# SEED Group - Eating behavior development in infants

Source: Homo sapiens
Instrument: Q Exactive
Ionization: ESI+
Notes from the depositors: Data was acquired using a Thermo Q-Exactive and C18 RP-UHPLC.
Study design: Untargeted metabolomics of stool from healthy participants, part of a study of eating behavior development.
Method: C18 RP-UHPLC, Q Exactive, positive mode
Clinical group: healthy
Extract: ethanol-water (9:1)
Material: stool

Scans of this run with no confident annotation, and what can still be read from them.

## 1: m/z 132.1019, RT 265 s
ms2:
- {Mz: 56.965, abundance: 5}
- {Mz: 69.070, abundance: 6, ann: "C5H9+ (loss of CH5NO2)"}
- {Mz: 79.018, abundance: 5}
- {Mz: 86.097, abundance: 100, ann: "C5H12N+ (loss of CH2O2)"}
- {Mz: 88.023, abundance: 18}
- {Mz: 97.028, abundance: 5}
- {Mz: 122.019, abundance: 5}
Result: [M+H]+ of C6H13NO2; a weak lead is Leucine, CC(C)CC(N)C(=O)O or something close to it. Likely class: Carboxylic acids and derivatives. (p = 0.50).
Possible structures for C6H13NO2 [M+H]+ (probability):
- Leucine, CC(C)CC(N)C(=O)O (0.50)
- Isoleucine, CCC(C)C(N)C(=O)O (0.08)
- Norleucine, CCCCC(N)C(=O)O (0.03)
- other (0.39)

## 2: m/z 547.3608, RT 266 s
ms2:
- {Mz: 55.055, abundance: 2, ann: "C4H7+"}
- {Mz: 73.029, abundance: 4, ann: "C3H5O2+"}
- {Mz: 81.070, abundance: 5, ann: "C6H9+"}
- {Mz: 83.086, abundance: 3, ann: "C6H11+"}
- {Mz: 87.044, abundance: 8, ann: "C4H7O2+"}
- {Mz: 89.060, abundance: 20}
- {Mz: 93.070, abundance: 2, ann: "C7H9+"}
- {Mz: 95.086, abundance: 3, ann: "C7H11+"}
- {Mz: 99.080, abundance: 2, ann: "C6H11O+"}
- {Mz: 103.039, abundance: 5, ann: "C4H7O3+"}
- {Mz: 107.085, abundance: 3, ann: "C8H11+"}
- {Mz: 121.101, abundance: 2}
- {Mz: 123.117, abundance: 1, ann: "C9H15+"}
- {Mz: 126.091, abundance: 3}
- {Mz: 131.070, abundance: 3, ann: "C6H11O3+"}
- {Mz: 133.086, abundance: 9}
- {Mz: 133.101, abundance: 2}
- {Mz: 159.117, abundance: 2, ann: "C12H15+"}
- {Mz: 177.113, abundance: 4}
- {Mz: 220.119, abundance: 1}
- {Mz: 272.152, abundance: 4}
- {Mz: 297.160, abundance: 4}
- {Mz: 298.167, abundance: 11}
- {Mz: 361.235, abundance: 3}
- {Mz: 379.246, abundance: 2}
- {Mz: 422.245, abundance: 4}
- {Mz: 529.346, abundance: 3}
- {Mz: 547.364, abundance: 100, ann: "precursor"}
Result: Tentative composition C30H52NaO7+. This spectrum alone may not be enough to confirm it. (p = 0.55)

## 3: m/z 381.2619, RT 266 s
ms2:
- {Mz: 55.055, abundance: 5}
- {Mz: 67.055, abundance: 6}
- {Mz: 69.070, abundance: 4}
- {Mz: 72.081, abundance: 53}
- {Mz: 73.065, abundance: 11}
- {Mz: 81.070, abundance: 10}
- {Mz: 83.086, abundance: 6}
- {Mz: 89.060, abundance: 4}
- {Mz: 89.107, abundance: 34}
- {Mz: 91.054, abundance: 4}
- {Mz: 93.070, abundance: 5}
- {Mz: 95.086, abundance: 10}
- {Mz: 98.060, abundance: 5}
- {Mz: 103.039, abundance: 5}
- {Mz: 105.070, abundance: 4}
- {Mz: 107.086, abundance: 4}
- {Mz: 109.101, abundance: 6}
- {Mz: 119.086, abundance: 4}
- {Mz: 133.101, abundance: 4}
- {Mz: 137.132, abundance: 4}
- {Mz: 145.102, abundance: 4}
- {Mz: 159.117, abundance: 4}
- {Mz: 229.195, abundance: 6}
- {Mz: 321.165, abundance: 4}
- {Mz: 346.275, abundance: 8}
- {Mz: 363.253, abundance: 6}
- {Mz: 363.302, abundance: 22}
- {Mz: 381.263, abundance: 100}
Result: Neutral losses: H2O to 363.253. Low-mass fragments fit 159.117 C12H15+, 145.102 C11H13+, 137.132 C10H17+, 119.086 C9H11+, 109.101 C8H13+, 107.086 C8H11+, 105.070 C8H9+, 103.039 C4H7O3+, 98.060 C5H8NO+, 95.086 C7H11+, 93.070 C7H9+, 91.054 C7H7+, 89.107 C4H13N2+, 89.060 C4H9O2+, 83.086 C6H11+, 81.070 C6H9+, 73.065 C4H9O+, 72.081 C4H10N+, 69.070 C5H9+, 67.055 C5H7+, 55.055 C4H7+.

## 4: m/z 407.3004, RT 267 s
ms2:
- {Mz: 67.055, abundance: 25, ann: "C5H7+"}
- {Mz: 69.070, abundance: 12, ann: "C5H9+"}
- {Mz: 71.086, abundance: 13, ann: "C5H11+"}
- {Mz: 81.070, abundance: 45, ann: "C6H9+"}
- {Mz: 83.086, abundance: 10, ann: "C6H11+"}
- {Mz: 93.070, abundance: 12, ann: "C7H9+"}
- {Mz: 95.086, abundance: 39, ann: "C7H11+"}
- {Mz: 97.101, abundance: 8, ann: "C7H13+"}
- {Mz: 99.080, abundance: 17, ann: "C6H11O+"}
- {Mz: 107.085, abundance: 11, ann: "C8H11+"}
- {Mz: 109.101, abundance: 24, ann: "C8H13+"}
- {Mz: 119.085, abundance: 8, ann: "C9H11+"}
- {Mz: 121.101, abundance: 12}
- {Mz: 123.117, abundance: 15, ann: "C9H15+"}
- {Mz: 133.101, abundance: 11}
- {Mz: 135.117, abundance: 13, ann: "C10H15+"}
- {Mz: 137.133, abundance: 10, ann: "C10H17+"}
- {Mz: 145.101, abundance: 8, ann: "C11H13+"}
- {Mz: 147.117, abundance: 18, ann: "C11H15+"}
- {Mz: 149.132, abundance: 10, ann: "C11H17+"}
- {Mz: 159.117, abundance: 10, ann: "C12H15+"}
- {Mz: 173.132, abundance: 9, ann: "C13H17+"}
- {Mz: 243.211, abundance: 10, ann: "C18H27+ (loss of C3H16O7)"}
- {Mz: 261.221, abundance: 15, ann: "C18H29O+ (loss of C3H14O6)"}
- {Mz: 279.231, abundance: 100, ann: "C18H31O2+ (loss of C3H12O5)"}
- {Mz: 297.243, abundance: 15, ann: "C18H33O3+ (loss of C3H10O4)"}
- {Mz: 385.136, abundance: 12}
- {Mz: 403.146, abundance: 19}
Result: Likely formula C21H42O7 ([M+H]+, ion C21H43O7+). (p = 0.76)

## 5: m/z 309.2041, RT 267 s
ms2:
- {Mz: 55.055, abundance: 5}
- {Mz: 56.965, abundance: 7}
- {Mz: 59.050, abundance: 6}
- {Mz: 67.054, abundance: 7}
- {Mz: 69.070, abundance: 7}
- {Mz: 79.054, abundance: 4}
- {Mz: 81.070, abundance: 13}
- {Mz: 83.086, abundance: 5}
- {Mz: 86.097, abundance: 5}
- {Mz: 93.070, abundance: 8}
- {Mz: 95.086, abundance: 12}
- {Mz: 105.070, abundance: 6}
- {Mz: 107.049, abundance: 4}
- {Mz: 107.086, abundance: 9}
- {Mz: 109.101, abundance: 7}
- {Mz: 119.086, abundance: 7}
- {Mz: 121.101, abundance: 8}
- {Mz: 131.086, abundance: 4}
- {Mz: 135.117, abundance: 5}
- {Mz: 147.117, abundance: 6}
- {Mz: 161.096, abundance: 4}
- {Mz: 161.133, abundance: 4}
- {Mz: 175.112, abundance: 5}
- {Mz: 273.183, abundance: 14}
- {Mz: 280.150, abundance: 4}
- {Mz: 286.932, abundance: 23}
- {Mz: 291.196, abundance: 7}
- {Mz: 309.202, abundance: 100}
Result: Neutral losses: 2 H2O to 273.183. Low-mass fragments fit 147.117 C11H15+, 135.117 C10H15+, 109.101 C8H13+, 107.086 C8H11+, 105.070 C8H9+, 95.086 C7H11+, 93.070 C7H9+, 86.097 C5H12N+, 83.086 C6H11+, 81.070 C6H9+, 79.054 C6H7+, 69.070 C5H9+, 67.054 C5H7+, 59.050 C3H7O+, 55.055 C4H7+.

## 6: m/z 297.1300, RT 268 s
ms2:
- {Mz: 67.055, abundance: 6, ann: "C5H7+"}
- {Mz: 81.070, abundance: 4, ann: "C6H9+"}
- {Mz: 95.086, abundance: 80, ann: "C7H11+"}
- {Mz: 155.107, abundance: 9, ann: "C9H15O2+ (loss of C4H7NaO4)"}
- {Mz: 215.128, abundance: 9, ann: "C11H19O4+ (loss of C2H3NaO2)"}
- {Mz: 232.928, abundance: 13}
- {Mz: 237.110, abundance: 39, ann: "C11H18NaO4+ (loss of C2H4O2)"}
- {Mz: 250.939, abundance: 8}
- {Mz: 297.130, abundance: 100, ann: "precursor"}
Result: Likely formula C13H22O6 ([M+Na]+, ion C13H22NaO6+). (p = 0.85).
Possible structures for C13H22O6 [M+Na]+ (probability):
- (3,5-diacetyloxy-2,4-dimethylpentyl) acetate, CC(=O)OCC(C)C(OC(C)=O)C(C)COC(C)=O (0.05)
- 2,2-bis(acetyloxymethyl)pentyl acetate, CCCC(COC(C)=O)(COC(C)=O)COC(C)=O (0.05)
- 4,7-diacetyloxyheptyl acetate, CC(=O)OCCCC(CCCOC(C)=O)OC(C)=O (0.04)
- other (0.86)

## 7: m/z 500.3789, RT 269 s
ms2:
- {Mz: 55.055, abundance: 8, ann: "C4H7+"}
- {Mz: 57.034, abundance: 7, ann: "C3H5O+"}
- {Mz: 57.070, abundance: 5, ann: "C4H9+"}
- {Mz: 59.050, abundance: 100, ann: "C3H7O+"}
- {Mz: 67.055, abundance: 4, ann: "C5H7+"}
- {Mz: 69.070, abundance: 9, ann: "C5H9+"}
- {Mz: 81.070, abundance: 8, ann: "C6H9+"}
- {Mz: 83.086, abundance: 33, ann: "C6H11+"}
- {Mz: 87.044, abundance: 5, ann: "C4H7O2+"}
- {Mz: 89.060, abundance: 65, ann: "C4H9O2+ (piece *COC(C)CO)"}
- {Mz: 95.086, abundance: 11, ann: "C7H11+"}
- {Mz: 97.101, abundance: 11, ann: "C7H13+"}
- {Mz: 109.101, abundance: 8, ann: "C8H13+"}
- {Mz: 117.091, abundance: 36, ann: "C6H13O2+"}
- {Mz: 133.086, abundance: 39}
- {Mz: 175.133, abundance: 13, ann: "C9H19O3+"}
- {Mz: 177.112, abundance: 11, ann: "C8H17O4+"}
- {Mz: 327.201, abundance: 5, ann: "C14H31O8+ (loss of C10H23NO)"}
- {Mz: 447.347, abundance: 6}
- {Mz: 465.343, abundance: 10, ann: "C24H49O8+ (loss of H2O + NH3)"}
Result: [M+NH4]+ of C24H50O9, probably PPG (8), CC(O)COC(C)COC(C)COC(C)COC(C)COC(C)COC(C)COC(C)CO. Likely class: Organooxygen compounds. (p = 0.74).
Possible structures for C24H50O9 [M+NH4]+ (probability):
- PPG (8), CC(O)COC(C)COC(C)COC(C)COC(C)COC(C)COC(C)COC(C)CO (0.74)
- other (0.26)

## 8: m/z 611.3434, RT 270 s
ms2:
- {Mz: 108.081, abundance: 16, ann: "C7H10N+"}
- {Mz: 126.091, abundance: 5, ann: "C7H12NO+"}
- {Mz: 150.091, abundance: 36, ann: "C9H12NO+"}
- {Mz: 168.102, abundance: 100, ann: "C9H14NO2+"}
- {Mz: 275.175, abundance: 18, ann: "C16H23N2O2+"}
- {Mz: 293.185, abundance: 50, ann: "C16H25N2O3+"}
Result: Tentative composition C33H47N4O7+. A better scan would help confirm this. (p = 0.83)

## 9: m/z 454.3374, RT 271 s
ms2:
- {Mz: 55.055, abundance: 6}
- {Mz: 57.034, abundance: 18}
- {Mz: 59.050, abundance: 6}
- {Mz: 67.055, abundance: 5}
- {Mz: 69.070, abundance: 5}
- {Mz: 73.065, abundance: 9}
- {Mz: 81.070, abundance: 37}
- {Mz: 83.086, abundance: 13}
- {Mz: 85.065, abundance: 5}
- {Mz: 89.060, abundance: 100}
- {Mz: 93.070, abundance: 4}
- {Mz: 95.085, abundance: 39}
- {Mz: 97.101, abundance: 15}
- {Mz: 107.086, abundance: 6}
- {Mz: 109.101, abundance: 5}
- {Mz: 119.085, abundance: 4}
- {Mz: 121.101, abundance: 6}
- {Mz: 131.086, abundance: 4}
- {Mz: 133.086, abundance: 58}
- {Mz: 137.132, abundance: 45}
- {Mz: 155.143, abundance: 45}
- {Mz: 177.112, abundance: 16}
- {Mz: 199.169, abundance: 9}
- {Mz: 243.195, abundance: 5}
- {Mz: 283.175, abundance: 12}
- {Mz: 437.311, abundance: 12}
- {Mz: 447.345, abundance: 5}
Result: Neutral losses: NH3 to 437.311. Tentative formulas, best first: C22H48NO8+ (score 0.84, explains 100%). Top candidate: [M+NH4]+ of C22H44O8. If C22H48NO8+: main product ions: 437.311 C22H45O8+, 283.175 C12H27O7+, 243.195 C14H27O3+, 199.169 C12H23O2+, 177.112 C8H17O4+, 155.143 C10H19O+, 137.132 C10H17+, 131.086 C10H11+, 119.085 C9H11+, 109.101 C8H13+, 107.086 C8H11+, 97.101 C7H13+, 95.085 C7H11+, 93.070 C7H9+, 89.060 C4H9O2+, 85.065 C5H9O+, 83.086 C6H11+, 81.070 C6H9+, 73.065 C4H9O+, 69.070 C5H9+, 67.055 C5H7+, 59.050 C3H7O+, 57.034 C3H5O+, 55.055 C4H7+.

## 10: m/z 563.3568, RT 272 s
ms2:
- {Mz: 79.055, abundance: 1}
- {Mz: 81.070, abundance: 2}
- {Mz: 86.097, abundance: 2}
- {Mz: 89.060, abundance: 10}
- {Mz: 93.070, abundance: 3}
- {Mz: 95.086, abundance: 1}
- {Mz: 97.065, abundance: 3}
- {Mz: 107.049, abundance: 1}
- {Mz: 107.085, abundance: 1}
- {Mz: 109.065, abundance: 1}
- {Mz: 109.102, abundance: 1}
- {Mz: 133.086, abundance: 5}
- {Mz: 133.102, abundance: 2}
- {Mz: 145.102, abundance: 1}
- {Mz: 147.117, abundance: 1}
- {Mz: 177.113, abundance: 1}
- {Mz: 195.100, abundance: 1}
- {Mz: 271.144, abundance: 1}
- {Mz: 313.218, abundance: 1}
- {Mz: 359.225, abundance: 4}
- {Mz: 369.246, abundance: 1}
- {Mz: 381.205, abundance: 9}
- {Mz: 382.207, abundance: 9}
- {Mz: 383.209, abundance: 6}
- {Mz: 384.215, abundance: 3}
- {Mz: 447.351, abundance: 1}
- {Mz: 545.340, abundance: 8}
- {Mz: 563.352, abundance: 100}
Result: Low-mass fragments fit 147.117 C11H15+, 145.102 C11H13+, 109.102 C8H13+, 109.065 C7H9O+, 107.085 C8H11+, 107.049 C7H7O+, 97.065 C6H9O+, 95.086 C7H11+, 93.070 C7H9+, 89.060 C4H9O2+, 86.097 C5H12N+, 81.070 C6H9+, 79.055 C6H7+.

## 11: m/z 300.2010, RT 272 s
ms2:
- {Mz: 55.055, abundance: 5, ann: "C4H7+"}
- {Mz: 57.070, abundance: 7, ann: "C4H9+"}
- {Mz: 67.055, abundance: 7, ann: "C5H7+"}
- {Mz: 69.070, abundance: 7, ann: "C5H9+"}
- {Mz: 71.049, abundance: 7, ann: "C4H7O+"}
- {Mz: 71.086, abundance: 5, ann: "C5H11+"}
- {Mz: 81.070, abundance: 18, ann: "C6H9+"}
- {Mz: 83.086, abundance: 7, ann: "C6H11+"}
- {Mz: 89.060, abundance: 100, ann: "C4H9O2+"}
- {Mz: 93.070, abundance: 9, ann: "C7H9+"}
- {Mz: 95.086, abundance: 20, ann: "C7H11+"}
- {Mz: 97.065, abundance: 8, ann: "C6H9O+"}
- {Mz: 97.101, abundance: 5, ann: "C7H13+"}
- {Mz: 105.070, abundance: 8, ann: "C8H9+ (loss of C4H21NO7)"}
- {Mz: 107.086, abundance: 11, ann: "C8H11+ (loss of C4H19NO7)"}
- {Mz: 109.101, abundance: 11, ann: "C8H13+ (loss of C4H17NO7)"}
- {Mz: 119.085, abundance: 5, ann: "C9H11+ (loss of C3H19NO7)"}
- {Mz: 121.101, abundance: 10}
- {Mz: 123.117, abundance: 9, ann: "C9H15+ (loss of C3H15NO7)"}
- {Mz: 133.086, abundance: 62}
- {Mz: 135.117, abundance: 6, ann: "C10H15+ (loss of C2H15NO7)"}
- {Mz: 139.075, abundance: 6, ann: "C8H11O2+ (loss of C4H19NO5)"}
- {Mz: 147.117, abundance: 7, ann: "C11H15+ (loss of CH15NO7)"}
- {Mz: 177.112, abundance: 14}
- {Mz: 237.186, abundance: 6}
- {Mz: 254.248, abundance: 7}
- {Mz: 265.179, abundance: 6}
- {Mz: 283.174, abundance: 30, ann: "C12H27O7+ (loss of NH3)"}
Result: Tentatively Hexaethylene glycol, OCCOCCOCCOCCOCCOCCO (C12H26O7, [M+NH4]+). Likely class: Organooxygen compounds. (p = 0.51).
Possible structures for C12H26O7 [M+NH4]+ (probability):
- Hexaethylene glycol, OCCOCCOCCOCCOCCOCCO (0.51)
- other (0.49)

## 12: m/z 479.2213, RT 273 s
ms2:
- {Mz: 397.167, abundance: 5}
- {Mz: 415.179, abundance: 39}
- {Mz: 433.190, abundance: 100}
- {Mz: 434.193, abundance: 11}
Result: Tentative formulas, best first: C24H35N2O6S+ (score 0.11, explains 76%).

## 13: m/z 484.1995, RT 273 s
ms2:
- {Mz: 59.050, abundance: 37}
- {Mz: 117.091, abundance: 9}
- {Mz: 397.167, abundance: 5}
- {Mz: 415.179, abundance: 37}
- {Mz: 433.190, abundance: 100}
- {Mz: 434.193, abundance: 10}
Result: Low-mass fragments fit 59.050 C3H7O+. Tentative formulas, best first: C23H34NO8S+ (score 0.36, explains 88%).

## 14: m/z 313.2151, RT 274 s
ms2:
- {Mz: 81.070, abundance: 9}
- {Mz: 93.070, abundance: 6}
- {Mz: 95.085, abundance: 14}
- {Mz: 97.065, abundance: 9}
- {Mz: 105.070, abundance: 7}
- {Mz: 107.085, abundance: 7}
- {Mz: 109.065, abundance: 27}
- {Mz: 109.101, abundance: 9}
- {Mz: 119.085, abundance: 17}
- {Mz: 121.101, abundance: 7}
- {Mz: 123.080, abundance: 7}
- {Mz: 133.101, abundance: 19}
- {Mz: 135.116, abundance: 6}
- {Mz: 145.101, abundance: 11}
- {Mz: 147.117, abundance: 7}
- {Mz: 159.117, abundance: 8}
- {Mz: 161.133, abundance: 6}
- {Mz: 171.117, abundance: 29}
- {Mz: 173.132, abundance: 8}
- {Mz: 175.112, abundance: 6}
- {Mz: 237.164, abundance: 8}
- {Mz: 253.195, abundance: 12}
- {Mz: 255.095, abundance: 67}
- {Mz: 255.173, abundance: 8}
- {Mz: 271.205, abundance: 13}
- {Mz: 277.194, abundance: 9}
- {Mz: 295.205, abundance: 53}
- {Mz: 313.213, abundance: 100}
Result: Neutral losses: H2O to 295.205, 2 H2O to 277.194, C2H2O to 271.205, C2H4O2 to 253.195. Low-mass fragments fit 173.132 C13H17+, 171.117 C13H15+, 161.133 C12H17+, 159.117 C12H15+, 147.117 C11H15+, 145.101 C11H13+, 135.116 C10H15+, 119.085 C9H11+, 109.101 C8H13+, 107.085 C8H11+, 105.070 C8H9+, 95.085 C7H11+, 93.070 C7H9+, 81.070 C6H9+.

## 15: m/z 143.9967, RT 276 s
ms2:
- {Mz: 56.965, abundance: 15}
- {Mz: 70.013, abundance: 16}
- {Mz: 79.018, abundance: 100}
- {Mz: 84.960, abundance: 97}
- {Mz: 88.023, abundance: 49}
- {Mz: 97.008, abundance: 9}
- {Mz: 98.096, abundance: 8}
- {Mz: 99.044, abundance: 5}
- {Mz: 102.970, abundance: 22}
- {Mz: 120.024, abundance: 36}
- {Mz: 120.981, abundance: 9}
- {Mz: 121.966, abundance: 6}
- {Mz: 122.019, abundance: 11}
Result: Low-mass fragments fit 79.018 C5H3O+.
